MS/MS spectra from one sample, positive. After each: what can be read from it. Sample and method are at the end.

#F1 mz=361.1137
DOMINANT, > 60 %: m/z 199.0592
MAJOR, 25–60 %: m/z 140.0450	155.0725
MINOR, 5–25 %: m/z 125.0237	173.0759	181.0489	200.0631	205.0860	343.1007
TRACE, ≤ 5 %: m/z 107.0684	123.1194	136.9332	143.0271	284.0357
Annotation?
Best ion formula, uncertain: C15H21O10+. This ion alone may not settle the call. Eluted at 59 s.
Annotated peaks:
  125.0237 C6H5O3+
  181.0489 C9H9O4+
  199.0592 C9H11O5+
  205.0860 C12H13O3+
  343.1007 C15H19O9+ (H2O lost)

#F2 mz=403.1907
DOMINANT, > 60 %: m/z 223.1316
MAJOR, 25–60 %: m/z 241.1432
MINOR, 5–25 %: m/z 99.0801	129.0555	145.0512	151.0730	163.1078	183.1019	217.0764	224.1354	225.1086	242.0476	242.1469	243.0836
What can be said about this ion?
Fragments with one fitting formula: 163.1078 C6H15N2O3+, 99.0801 C6H11O+. Eluted at 61 s.

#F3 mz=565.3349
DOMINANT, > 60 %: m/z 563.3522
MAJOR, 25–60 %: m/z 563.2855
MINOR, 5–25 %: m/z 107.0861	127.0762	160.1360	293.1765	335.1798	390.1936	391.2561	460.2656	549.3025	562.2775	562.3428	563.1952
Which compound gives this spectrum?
Unknown. Eluted at 245 s.
